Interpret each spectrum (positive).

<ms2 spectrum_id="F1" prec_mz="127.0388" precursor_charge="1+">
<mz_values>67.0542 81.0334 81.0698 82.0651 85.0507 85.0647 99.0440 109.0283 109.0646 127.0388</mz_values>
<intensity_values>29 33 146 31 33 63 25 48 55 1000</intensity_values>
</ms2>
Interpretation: Ion formula C6H7O3+; adduct and structure open. RT = 1.2 min

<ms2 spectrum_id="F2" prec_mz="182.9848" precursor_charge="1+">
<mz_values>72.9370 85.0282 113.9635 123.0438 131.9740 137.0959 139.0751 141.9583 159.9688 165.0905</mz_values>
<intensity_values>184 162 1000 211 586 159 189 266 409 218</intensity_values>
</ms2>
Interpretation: Likely iron adduct ion: FeC5H7N2O2+. This scan alone may not settle the call. Confidence 0.92. RT = 1.2 min

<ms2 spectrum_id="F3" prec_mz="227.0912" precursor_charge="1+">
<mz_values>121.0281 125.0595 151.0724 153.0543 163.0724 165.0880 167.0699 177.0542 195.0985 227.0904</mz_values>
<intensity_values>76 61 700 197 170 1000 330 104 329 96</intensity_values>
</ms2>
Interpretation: Ion C11H15O5+, likely [M+H]+ of C11H14O5; structure open. Some main peaks are unassigned, so the spectrum may be mixed. RT = 1.2 min

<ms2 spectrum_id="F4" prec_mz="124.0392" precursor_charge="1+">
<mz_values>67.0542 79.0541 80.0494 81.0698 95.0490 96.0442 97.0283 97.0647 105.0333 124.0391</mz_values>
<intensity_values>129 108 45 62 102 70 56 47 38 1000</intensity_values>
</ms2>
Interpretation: Ion formula C6H6NO2+; adduct and structure open. RT = 1.3 min

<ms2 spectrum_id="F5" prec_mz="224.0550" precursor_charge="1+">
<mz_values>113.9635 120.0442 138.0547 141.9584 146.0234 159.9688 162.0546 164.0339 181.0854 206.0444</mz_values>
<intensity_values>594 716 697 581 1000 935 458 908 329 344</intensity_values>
<annotation>"" "C7H6NO+" "C7H8NO2+ (loss of C3H2O3)" "" "" "" "C9H8NO2+ (loss of CH2O3)" "C8H6NO3+ (loss of C2H4O2)" "" "C10H8NO4+ (loss of H2O)"</annotation>
</ms2>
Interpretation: [M+H]+ of C10H9NO5; best candidate, uncertain: 2-(2-carboxyacetamido)benzoic acid, O=C(O)CC(=O)Nc1ccccc1C(=O)O. Confidence 0.53. RT = 1.3 min.
Structure candidates for C10H9NO5 [M+H]+, most likely first: 2-(2-carboxyacetamido)benzoic acid, O=C(O)CC(=O)Nc1ccccc1C(=O)O (53%); other (47%)

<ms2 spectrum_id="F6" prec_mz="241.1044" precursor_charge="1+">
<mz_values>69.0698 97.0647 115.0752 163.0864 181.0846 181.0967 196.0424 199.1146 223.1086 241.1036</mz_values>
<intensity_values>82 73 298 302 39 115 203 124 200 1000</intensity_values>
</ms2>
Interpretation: Ion formula C10H18NaO5+; adduct and structure open. This scan alone may not settle the call. RT = 1.3 min

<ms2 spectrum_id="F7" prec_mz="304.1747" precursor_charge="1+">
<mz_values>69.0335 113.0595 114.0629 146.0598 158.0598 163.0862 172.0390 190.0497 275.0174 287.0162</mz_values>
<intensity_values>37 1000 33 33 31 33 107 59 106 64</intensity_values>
<annotation>"" "C6H9O2+ from *CCOC(=O)C(=C)C" "" "" "" "" "" "" "" ""</annotation>
</ms2>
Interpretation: [M+NH4]+ of C14H22O6, probably C=C(C)C(=O)OCCOCCOCCOC(=O)C(=C)C. Class: Carboxylic acids and derivatives. Confidence 0.72. RT = 1.3 min.
Structure candidates for C14H22O6 [M+NH4]+, most likely first: C=C(C)C(=O)OCCOCCOCCOC(=O)C(=C)C (72%); other (28%)

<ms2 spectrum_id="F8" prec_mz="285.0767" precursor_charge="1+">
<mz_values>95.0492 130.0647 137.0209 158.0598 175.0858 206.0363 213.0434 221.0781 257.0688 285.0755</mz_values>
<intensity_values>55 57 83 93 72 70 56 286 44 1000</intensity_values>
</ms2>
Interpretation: Low-mass fragments fit 130.0647 C9H8N+, 95.0492 C6H7O+. Possible markers: 130.0647 (indole methylene). No confident formula. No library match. RT = 1.3 min

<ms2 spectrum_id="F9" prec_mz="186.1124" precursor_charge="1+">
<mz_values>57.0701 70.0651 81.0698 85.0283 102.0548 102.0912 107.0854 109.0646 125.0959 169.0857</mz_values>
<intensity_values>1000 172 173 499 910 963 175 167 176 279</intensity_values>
<annotation>"C4H9+" "C4H8N+" "C6H9+" "C4H5O2+" "C4H8NO2+ (loss of C5H8O)" "C5H12NO+ (loss of C4H4O2)" "C8H11+ (loss of CH5NO3)" "C7H9O+ (loss of C2H7NO2)" "C8H13O+ (loss of CH3NO2)" "C9H13O3+ (loss of NH3)"</annotation>
</ms2>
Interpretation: Ion C9H16NO3+, likely [M+H]+ of C9H15NO3; structure open. Confidence 0.80. RT = 1.3 min.
Structure candidates for C9H15NO3 [M+H]+, most likely first: CC(=O)CC(=O)NC(=O)CC(C)C (in silico) (7%); 2-methyl-N-(3-oxobutanoyl)butanamide, CCC(C)C(=O)NC(=O)CC(C)=O (6%); N-(3-oxobutanoyl)pentanamide, CCCCC(=O)NC(=O)CC(C)=O (4%); other (83%)

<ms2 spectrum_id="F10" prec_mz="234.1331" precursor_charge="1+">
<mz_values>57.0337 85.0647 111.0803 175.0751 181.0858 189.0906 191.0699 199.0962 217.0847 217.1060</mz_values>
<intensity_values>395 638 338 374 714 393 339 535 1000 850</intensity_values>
<annotation>"C3H5O+" "C5H9O+" "C7H11O+" "" "C10H13O3+ (loss of 2 H2O + NH3)" "" "" "C10H15O4+ (loss of H2O + NH3)" "" "C10H17O5+ (loss of NH3)"</annotation>
</ms2>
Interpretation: Ion formula C10H20NO5+; adduct and structure open. Confidence 0.94. RT = 1.3 min.
Structure candidates for C10H16O5 [M+NH4]+, most likely first: Decarestrictine M, CC(O)CC1OC(=O)CC2CC(O)C1O2 (10%); other (90%)

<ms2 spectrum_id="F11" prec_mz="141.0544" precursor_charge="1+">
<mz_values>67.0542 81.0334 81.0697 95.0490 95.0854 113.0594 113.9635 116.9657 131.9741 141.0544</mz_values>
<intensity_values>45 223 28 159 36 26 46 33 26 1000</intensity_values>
<annotation>"C5H7+ (loss of C2H2O3)" "C5H5O+ (loss of C2H4O2)" "" "C6H7O+ (loss of CH2O2)" "" "C6H9O2+ (loss of CO)" "" "" "" "C7H9O3+ precursor"</annotation>
</ms2>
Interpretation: Ion C7H9O3+, likely [M+H]+ of C7H8O3; structure open. Confidence 0.75. RT = 1.4 min.
Structure candidates for C7H8O3 [M+H]+, most likely first: 3-(furan-2-yl)propanoic acid, O=C(O)CCc1ccco1 (12%); other (88%)

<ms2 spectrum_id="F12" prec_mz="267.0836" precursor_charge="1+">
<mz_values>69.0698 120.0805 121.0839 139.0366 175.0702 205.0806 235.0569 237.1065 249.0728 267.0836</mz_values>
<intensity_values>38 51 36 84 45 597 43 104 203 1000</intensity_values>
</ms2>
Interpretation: Ion C11H16NaO6+, likely [M+Na]+ of C11H16O6; structure open. RT = 1.4 min

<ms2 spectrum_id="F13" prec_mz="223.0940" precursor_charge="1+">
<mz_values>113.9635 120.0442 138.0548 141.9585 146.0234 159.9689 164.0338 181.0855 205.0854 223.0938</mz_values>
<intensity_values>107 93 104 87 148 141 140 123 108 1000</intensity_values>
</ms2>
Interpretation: Tentative composition C10H16NaO4+. Another ion of the same compound would help confirm this. RT = 1.4 min

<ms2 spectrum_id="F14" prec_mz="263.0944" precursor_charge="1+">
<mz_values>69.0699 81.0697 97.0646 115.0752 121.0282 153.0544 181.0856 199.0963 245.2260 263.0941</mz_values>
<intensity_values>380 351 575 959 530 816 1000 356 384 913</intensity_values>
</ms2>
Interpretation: Low-mass fragments fit 115.0752 C6H11O2+, 97.0646 C6H9O+, 81.0697 C6H9+, 69.0699 C5H9+. No confident formula. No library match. RT = 1.4 min

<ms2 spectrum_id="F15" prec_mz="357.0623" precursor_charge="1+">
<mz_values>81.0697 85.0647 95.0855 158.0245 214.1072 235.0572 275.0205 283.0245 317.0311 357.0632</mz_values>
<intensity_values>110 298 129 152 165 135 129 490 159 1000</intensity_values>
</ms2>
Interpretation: Low-mass fragments fit 95.0855 C7H11+, 85.0647 C5H9O+, 81.0697 C6H9+. No confident formula. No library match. RT = 1.4 min

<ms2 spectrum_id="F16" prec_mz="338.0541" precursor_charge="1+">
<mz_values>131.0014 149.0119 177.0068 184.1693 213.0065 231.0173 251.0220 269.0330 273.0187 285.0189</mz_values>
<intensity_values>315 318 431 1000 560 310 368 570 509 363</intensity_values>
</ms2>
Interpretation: Reads as inorganic or metal-containing ion. This scan alone may not settle the call. Confidence 0.64. RT = 1.4 min

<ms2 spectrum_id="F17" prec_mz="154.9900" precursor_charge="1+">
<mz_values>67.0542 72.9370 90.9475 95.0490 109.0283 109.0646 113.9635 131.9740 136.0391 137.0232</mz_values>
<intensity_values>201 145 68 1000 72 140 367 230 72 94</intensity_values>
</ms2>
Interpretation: Likely iron adduct ion: FeC4H7N2O+. This scan alone may not settle the call. Confidence 0.92. RT = 1.4 min

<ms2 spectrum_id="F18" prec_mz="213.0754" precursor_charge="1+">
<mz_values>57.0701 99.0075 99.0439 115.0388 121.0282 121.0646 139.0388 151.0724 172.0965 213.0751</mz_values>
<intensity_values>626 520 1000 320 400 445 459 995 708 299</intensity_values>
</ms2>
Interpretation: Low-mass fragments fit 139.0388 C7H7O3+, 121.0646 C8H9O+, 115.0388 C5H7O3+, 99.0439 C5H7O2+, 99.0075 C4H3O3+, 57.0701 C4H9+. No confident formula. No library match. RT = 1.4 min

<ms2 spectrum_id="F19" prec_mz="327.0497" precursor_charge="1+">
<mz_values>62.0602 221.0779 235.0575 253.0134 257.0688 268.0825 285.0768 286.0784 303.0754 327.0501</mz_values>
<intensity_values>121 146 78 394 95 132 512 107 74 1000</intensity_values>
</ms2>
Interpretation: Reads as metal adduct ion. Confidence 0.55. RT = 1.4 min

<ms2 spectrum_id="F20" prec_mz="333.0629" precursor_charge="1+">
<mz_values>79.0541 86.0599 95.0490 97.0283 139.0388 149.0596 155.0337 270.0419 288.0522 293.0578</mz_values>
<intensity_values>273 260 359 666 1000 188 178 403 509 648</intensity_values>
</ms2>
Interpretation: Likely calcium adduct ion: CaC15H17O6+. Confidence 0.53. RT = 1.4 min

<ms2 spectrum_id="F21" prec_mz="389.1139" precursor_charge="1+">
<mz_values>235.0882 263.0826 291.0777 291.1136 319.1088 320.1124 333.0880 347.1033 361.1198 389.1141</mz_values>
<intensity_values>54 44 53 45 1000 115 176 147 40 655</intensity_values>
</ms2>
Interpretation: Reads as metal adduct ion. Confidence 0.74. RT = 1.4 min

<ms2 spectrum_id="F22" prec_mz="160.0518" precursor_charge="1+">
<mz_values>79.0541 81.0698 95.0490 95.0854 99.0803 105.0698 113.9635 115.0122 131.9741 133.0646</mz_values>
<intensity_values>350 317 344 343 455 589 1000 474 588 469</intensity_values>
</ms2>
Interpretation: Low-mass fragments fit 99.0803 C6H11O+, 95.0854 C7H11+, 95.0490 C6H7O+, 81.0698 C6H9+, 79.0541 C6H7+. No confident formula. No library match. RT = 1.4 min

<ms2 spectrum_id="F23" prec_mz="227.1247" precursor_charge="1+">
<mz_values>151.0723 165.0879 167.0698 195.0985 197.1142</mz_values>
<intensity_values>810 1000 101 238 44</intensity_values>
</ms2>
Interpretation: Losses from the precursor: CH4O to 195.0985. Tentative formulas, best first: C10H20NaO4+ (72% of fragment height). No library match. RT = 1.4 min

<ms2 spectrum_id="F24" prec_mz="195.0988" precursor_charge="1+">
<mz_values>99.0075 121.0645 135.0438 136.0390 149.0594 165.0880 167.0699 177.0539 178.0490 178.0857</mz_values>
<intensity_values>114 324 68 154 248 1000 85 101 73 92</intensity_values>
<annotation>"" "C8H9O+ (loss of CH7NaO2)" "" "" "" "C8H14NaO2+ (loss of CH2O)" "" "" "" ""</annotation>
</ms2>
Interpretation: Tentative composition C9H16NaO3+. This scan alone may not settle the call. Confidence 0.76. RT = 1.4 min

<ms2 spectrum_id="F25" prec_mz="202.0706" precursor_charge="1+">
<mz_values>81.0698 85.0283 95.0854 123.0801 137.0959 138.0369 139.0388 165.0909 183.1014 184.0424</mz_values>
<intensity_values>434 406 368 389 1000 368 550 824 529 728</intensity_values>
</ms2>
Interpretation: Tentative composition C8H12NO5+. This scan alone may not settle the call. RT = 1.5 min

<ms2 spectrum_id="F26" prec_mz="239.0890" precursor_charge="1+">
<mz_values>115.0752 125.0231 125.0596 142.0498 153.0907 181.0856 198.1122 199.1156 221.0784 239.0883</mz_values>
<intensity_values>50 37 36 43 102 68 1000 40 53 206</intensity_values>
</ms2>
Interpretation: Tentative composition C10H16NaO5+. Another ion of the same compound would help confirm this. Some main peaks are unassigned, so the spectrum may be mixed. RT = 1.5 min

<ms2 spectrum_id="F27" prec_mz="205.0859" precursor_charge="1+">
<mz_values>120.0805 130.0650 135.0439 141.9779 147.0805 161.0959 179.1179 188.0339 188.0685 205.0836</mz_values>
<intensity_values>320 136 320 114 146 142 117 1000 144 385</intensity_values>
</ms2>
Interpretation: Losses from the precursor: CO2 to 161.0959. Low-mass fragments fit 130.0650 C9H8N+. No confident formula. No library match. RT = 1.5 min

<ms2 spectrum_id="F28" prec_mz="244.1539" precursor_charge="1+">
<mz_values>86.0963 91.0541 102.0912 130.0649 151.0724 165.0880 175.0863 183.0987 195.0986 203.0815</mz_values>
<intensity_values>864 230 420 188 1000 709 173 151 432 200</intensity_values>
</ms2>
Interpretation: Tentative composition C12H22NO4+. Some main peaks are unassigned, so the spectrum may be mixed. RT = 1.5 min

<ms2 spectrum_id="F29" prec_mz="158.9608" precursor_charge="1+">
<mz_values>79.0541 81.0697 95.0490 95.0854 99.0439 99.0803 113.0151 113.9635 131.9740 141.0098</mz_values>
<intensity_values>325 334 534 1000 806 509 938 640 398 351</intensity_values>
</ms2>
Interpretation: Likely iron adduct ion: FeC3H5NO3+. Confidence 0.96. RT = 1.5 min

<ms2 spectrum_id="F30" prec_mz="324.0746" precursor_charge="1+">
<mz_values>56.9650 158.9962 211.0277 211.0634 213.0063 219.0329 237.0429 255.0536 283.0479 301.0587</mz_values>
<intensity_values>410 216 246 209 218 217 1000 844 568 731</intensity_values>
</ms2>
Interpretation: Reads as metal adduct ion. Confidence 0.71. RT = 1.5 min

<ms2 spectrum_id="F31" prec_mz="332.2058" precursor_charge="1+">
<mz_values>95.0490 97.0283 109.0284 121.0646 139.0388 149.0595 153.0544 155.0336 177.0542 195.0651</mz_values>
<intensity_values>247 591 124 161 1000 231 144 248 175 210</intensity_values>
<annotation>"C6H7O+" "C5H5O2+" "C6H5O2+" "C8H9O+" "C7H7O3+" "C9H9O2+" "C8H9O3+" "C7H7O4+" "C10H9O3+" ""</annotation>
</ms2>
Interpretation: Ion C16H30NO6+, likely [M+NH4]+ of C16H26O6; structure open. Confidence 0.76. RT = 1.6 min

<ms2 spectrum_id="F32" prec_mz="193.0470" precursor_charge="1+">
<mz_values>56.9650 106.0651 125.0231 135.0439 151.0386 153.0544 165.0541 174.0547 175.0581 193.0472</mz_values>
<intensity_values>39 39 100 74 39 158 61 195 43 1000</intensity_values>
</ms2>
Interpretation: Ion formula C8H10NaO4+; adduct and structure open. Another ion of the same compound would help confirm this. RT = 1.6 min

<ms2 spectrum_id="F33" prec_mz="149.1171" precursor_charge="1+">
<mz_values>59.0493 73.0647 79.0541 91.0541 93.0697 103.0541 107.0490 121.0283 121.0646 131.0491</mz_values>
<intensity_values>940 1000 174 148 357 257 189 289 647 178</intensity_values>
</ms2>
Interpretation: Ion C7H17O3+, likely [M+H]+ of C7H16O3; structure open. RT = 1.6 min

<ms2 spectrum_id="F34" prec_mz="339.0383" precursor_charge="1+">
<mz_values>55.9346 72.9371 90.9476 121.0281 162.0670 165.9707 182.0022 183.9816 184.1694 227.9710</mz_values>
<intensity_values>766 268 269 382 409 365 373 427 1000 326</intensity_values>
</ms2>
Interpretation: Likely iron adduct ion: FeC13H17NO6+. Confidence 0.80. RT = 1.6 min

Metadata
Sample origin: Alternaria
Mass spectrometer: Q Exactive
Material: fungal culture extract
Method: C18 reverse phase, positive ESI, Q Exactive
Time: 3 weeks
Extract: ethyl acetate
Study: Chemical and Genetic Fungal Diversity
